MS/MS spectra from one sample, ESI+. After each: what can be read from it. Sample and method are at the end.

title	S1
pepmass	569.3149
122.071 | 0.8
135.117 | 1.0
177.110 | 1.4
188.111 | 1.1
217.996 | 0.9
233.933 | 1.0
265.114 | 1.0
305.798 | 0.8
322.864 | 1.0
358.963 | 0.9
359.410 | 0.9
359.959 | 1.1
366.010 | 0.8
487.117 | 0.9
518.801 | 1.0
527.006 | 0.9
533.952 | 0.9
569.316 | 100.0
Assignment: Ion formula probably C24H50NaO13+. This ion alone may not settle the call. Observed at 48 s.

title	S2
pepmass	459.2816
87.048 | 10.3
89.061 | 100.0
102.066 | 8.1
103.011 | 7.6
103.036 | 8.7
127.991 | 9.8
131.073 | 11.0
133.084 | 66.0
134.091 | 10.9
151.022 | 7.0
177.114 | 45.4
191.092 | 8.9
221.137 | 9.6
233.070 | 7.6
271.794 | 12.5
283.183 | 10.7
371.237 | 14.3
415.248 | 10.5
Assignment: Composition C20H43O11+; not identified further. Much of the strong signal is not assigned to this ion. Observed at 49 s.

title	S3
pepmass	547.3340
89.059 | 100.0 <C4H9O2+ from *CCOCCO>
90.062 | 8.2
103.038 | 8.5 <C4H7O3+>
131.070 | 8.7 <C6H11O3+>
133.086 | 77.0 <C6H13O3+ from *CCOCCOCCO>
134.089 | 22.2
140.076 | 7.0
158.011 | 7.3
177.113 | 36.3 <C8H17O4+ from *CCOCCOCCOCCO>
211.036 | 6.6
221.138 | 9.3 <C10H21O5+ from *CCOCCOCCOCCOCCO>
242.969 | 8.5
283.177 | 7.3
346.037 | 6.7
428.265 | 7.0
429.223 | 10.4
481.259 | 8.7
503.299 | 7.2
Assignment: [M+H]+ of C24H50O13, probably dodecaethylene glycol, OCCOCCOCCOCCOCCOCCOCCOCCOCCOCCOCCOCCO. Likely class: Organooxygen compounds. (p = 0.79). Observed at 50 s.
Candidates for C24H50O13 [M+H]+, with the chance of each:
- dodecaethylene glycol, OCCOCCOCCOCCOCCOCCOCCOCCOCCOCCOCCOCCO (79%)
- OCCOCCOCCOCCOCCOCCCCOCCOCCOCCOCCOCCOO (6%)
- other (15%)

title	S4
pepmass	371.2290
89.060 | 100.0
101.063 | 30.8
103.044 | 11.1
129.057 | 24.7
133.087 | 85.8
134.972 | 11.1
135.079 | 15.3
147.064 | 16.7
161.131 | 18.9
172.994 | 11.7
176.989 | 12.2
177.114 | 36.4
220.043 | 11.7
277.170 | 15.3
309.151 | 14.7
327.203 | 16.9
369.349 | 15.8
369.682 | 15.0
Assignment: Ion formula probably C16H35O9+. This scan alone may not settle the call. Observed at 51 s.

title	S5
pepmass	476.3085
89.059 | 76.9 <C4H9O2+>
103.040 | 46.3
117.094 | 7.5
131.073 | 14.4
133.087 | 100.0
163.097 | 10.4 <C7H15O4+>
177.113 | 63.7 <C11H15NO+•>
201.984 | 6.5
205.055 | 6.1
221.143 | 10.0
302.781 | 7.3
373.245 | 6.1
429.202 | 6.0
459.280 | 73.5 <C20H43O11+ (loss of NH3)>
460.288 | 12.6
461.283 | 6.2
473.219 | 6.9
476.309 | 8.5 <C20H46NO11+ precursor>
Assignment: Ion formula probably C20H46NO11+. (p = 0.75). Observed at 51 s.

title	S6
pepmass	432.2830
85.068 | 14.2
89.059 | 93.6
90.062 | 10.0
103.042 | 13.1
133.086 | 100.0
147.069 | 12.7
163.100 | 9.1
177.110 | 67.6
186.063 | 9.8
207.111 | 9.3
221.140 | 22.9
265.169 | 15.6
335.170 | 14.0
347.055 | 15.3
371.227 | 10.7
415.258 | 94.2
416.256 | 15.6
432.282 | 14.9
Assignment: Ion formula probably C18H42NO10+. This scan alone may not settle the call. Observed at 51 s.

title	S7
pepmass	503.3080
87.043 | 23.6
89.060 | 63.9 <C4H9O2+ from *CCOCCO>
103.038 | 21.1 <C4H7O3+>
107.068 | 9.0
131.071 | 9.3
133.085 | 100.0
135.089 | 5.9
177.112 | 74.1 <C8H17O4+ from *CCOCCOCCOCCO>
180.889 | 5.7
189.051 | 5.7
205.936 | 5.4
235.121 | 16.0
251.132 | 5.6
322.042 | 5.6
365.074 | 7.5
442.236 | 11.3
500.170 | 6.4
503.308 | 17.5 <C22H47O12+ precursor>
Assignment: [M+H]+ of C22H46O12, probably undecaethylene glycol, OCCOCCOCCOCCOCCOCCOCCOCCOCCOCCOCCO. Likely class: Organooxygen compounds. (p = 0.83). Observed at 51 s.
Candidates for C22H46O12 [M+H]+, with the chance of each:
- undecaethylene glycol, OCCOCCOCCOCCOCCOCCOCCOCCOCCOCCOCCO (83%)
- other (17%)

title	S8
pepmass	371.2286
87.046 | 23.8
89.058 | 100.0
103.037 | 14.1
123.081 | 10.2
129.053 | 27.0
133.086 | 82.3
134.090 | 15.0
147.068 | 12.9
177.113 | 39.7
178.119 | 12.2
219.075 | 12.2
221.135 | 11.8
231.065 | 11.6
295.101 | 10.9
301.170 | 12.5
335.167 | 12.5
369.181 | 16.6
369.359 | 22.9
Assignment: Ion formula probably C16H35O9+. This scan alone may not settle the call. Observed at 52 s.

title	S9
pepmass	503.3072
88.049 | 8.1
89.059 | 100.0 <C4H9O2+ from *CCOCCO>
103.035 | 20.3
105.070 | 8.3 <C8H9+>
119.079 | 11.0
133.085 | 99.8 <C6H13O3+ from *CCOCCOCCO>
152.962 | 10.3
168.105 | 9.1
177.112 | 47.9 <C8H17O4+ from *CCOCCOCCOCCO>
191.088 | 9.3
221.133 | 7.8 <C17H17+>
224.953 | 7.8
331.140 | 7.9
400.134 | 12.6
436.962 | 10.1
459.287 | 17.4
487.232 | 9.5
503.312 | 26.0
Assignment: [M+H]+ of C22H46O12, probably undecaethylene glycol, OCCOCCOCCOCCOCCOCCOCCOCCOCCOCCOCCO. Likely class: Organooxygen compounds. (p = 0.83). Observed at 52 s.
Candidates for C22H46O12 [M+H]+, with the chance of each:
- undecaethylene glycol, OCCOCCOCCOCCOCCOCCOCCOCCOCCOCCOCCO (83%)
- other (17%)

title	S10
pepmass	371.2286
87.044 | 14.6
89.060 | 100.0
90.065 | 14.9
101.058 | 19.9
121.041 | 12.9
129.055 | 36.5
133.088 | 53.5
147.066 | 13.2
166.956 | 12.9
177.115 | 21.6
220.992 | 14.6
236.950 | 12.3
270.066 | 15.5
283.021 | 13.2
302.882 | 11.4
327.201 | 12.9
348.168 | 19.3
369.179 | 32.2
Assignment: Ion formula probably C16H35O9+. This scan alone may not settle the call. Much of the strong signal is not assigned to this ion. Observed at 54 s.

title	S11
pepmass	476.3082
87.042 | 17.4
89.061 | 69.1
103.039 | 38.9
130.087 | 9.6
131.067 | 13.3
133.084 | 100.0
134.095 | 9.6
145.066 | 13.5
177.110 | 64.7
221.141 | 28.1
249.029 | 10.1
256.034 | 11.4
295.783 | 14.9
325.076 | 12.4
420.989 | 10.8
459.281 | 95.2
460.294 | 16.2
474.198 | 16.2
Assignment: Composition C20H46NO11+; not identified further. This scan alone may not settle the call. Observed at 54 s.

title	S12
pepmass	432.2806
87.043 | 11.6 <C4H7O2+>
88.048 | 14.8
89.060 | 73.3 <C4H9O2+>
133.085 | 100.0 <C6H13O3+>
134.096 | 9.3 <C9H12N+>
151.060 | 10.2 <C5H11O5+>
162.055 | 12.5 <C9H8NO2+>
177.110 | 29.7
221.138 | 16.0 <C10H21O5+>
241.115 | 12.5
255.074 | 9.5
327.196 | 14.4
367.887 | 9.3
378.984 | 9.5
389.189 | 9.7
415.250 | 54.7
426.878 | 9.5
430.245 | 9.7
Assignment: Ion formula probably C18H42NO10+. (p = 0.82). Observed at 55 s.

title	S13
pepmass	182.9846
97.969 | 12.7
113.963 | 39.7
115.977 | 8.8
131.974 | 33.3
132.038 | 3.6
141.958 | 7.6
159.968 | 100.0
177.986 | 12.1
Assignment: Likely inorganic or metal-containing ion. (p = 0.80). Observed at 57 s.

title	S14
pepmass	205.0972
105.071 | 9.2
118.064 | 18.4 <C8H8N+ from *c1c[nH]c2ccccc12>
130.067 | 11.1
132.960 | 5.4
142.059 | 10.2
143.074 | 12.1
144.080 | 10.2 <C10H10N+ (loss of CH3NO2)>
146.063 | 58.4
146.087 | 15.6
180.996 | 7.3
188.071 | 100.0 <C11H10NO2+ (loss of NH3)>
193.070 | 8.9
205.101 | 8.6
Assignment: [M+H]+ of C11H12N2O2, probably Tryptophan, NC(Cc1c[nH]c2ccccc12)C(=O)O. Likely class: Indoles and derivatives. This scan alone may not settle the call. (p = 0.83). Observed at 59 s.
Candidates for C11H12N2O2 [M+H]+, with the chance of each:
- Tryptophan, NC(Cc1c[nH]c2ccccc12)C(=O)O (83%)
- other (17%)

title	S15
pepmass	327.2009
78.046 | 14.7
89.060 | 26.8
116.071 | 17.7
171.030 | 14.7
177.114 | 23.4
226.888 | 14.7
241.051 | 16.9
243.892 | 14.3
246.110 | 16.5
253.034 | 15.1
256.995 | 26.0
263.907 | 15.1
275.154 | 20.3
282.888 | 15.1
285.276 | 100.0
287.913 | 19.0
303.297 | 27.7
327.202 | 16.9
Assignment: Ion formula probably C14H31O8+. Much of the strong signal is not assigned to this ion. Observed at 60 s.

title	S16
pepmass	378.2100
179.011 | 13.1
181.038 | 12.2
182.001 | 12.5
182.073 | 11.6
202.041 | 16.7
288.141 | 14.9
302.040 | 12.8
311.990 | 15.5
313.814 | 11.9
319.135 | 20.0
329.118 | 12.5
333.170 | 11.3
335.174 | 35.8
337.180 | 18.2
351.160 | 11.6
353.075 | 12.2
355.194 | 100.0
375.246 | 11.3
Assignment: Neutral losses: C3H9N to 319.135. Formula: undetermined. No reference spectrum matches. Observed at 63 s.

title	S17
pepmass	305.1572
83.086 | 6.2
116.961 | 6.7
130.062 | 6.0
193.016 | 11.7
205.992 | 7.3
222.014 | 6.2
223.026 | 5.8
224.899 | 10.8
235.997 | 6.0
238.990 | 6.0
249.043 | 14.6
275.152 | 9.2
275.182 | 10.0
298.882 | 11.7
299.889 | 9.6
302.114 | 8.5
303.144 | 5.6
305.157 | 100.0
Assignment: Small ions: 83.086 C6H11+. Formula: undetermined. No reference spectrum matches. Observed at 68 s.

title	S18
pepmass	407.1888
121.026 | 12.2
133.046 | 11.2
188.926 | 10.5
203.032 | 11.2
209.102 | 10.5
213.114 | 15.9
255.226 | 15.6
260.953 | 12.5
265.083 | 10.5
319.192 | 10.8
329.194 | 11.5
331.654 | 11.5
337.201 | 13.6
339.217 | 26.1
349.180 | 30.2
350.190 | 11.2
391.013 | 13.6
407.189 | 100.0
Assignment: Ion formula probably C20H25F2N4O3+. Observed at 76 s.

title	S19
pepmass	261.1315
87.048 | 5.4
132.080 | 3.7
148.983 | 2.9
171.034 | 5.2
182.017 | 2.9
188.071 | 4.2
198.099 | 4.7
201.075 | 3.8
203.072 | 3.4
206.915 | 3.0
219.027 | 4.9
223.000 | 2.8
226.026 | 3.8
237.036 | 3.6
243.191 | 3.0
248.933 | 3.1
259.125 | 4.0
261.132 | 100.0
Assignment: Composition C10H22NaO6+; not identified further. This ion alone may not settle the call. Observed at 77 s.

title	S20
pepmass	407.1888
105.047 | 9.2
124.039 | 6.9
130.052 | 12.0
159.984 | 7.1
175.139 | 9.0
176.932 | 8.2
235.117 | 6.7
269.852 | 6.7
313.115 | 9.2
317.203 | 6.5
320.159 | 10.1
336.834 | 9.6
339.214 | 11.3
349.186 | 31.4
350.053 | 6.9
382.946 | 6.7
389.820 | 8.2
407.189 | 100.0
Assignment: Formula: undetermined. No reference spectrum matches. Observed at 82 s.

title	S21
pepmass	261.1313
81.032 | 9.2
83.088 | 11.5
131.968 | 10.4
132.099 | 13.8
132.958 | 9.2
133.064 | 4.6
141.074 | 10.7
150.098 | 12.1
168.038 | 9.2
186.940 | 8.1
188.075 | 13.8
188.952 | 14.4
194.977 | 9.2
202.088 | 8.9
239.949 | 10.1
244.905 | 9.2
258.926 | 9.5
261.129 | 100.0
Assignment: Composition C10H22NaO6+; not identified further. This ion alone may not settle the call. Observed at 82 s.

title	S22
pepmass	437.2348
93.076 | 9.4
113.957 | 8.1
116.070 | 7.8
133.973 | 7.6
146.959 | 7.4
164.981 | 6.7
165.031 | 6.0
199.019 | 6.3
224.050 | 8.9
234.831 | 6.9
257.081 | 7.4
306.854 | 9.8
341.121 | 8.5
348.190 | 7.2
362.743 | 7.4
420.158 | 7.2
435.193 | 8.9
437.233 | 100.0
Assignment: Ion formula probably C18H38NaO10+. This ion alone may not settle the call. Observed at 83 s.

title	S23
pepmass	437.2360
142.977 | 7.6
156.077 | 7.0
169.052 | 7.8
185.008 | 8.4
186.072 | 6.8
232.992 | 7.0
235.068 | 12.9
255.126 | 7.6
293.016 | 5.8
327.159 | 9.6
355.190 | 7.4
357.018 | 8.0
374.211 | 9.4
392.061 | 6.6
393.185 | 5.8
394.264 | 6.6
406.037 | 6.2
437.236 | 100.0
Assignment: Ion formula probably C18H38NaO10+. This ion alone may not settle the call. Observed at 84 s.

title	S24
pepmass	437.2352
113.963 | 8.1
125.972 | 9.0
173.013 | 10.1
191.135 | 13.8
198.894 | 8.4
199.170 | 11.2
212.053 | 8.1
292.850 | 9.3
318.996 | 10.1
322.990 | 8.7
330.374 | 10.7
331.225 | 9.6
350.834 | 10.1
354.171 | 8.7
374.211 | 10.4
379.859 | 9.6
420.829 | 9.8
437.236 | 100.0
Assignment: Ion formula probably C18H38NaO10+. This ion alone may not settle the call. Observed at 90 s.

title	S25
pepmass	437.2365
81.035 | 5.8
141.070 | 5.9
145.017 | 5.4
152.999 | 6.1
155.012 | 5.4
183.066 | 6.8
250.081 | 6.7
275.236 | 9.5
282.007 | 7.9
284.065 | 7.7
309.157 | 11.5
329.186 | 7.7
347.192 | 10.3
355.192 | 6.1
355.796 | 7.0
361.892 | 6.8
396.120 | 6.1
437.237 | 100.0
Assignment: Ion formula probably C18H38NaO10+. This ion alone may not settle the call. Observed at 91 s.

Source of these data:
Sample origin: Homo sapiens
Instrument: maXis
Sample metadata: method: maXis QTOF LC-MS; treatment: diet with fewer than 10 types of plants
Dataset: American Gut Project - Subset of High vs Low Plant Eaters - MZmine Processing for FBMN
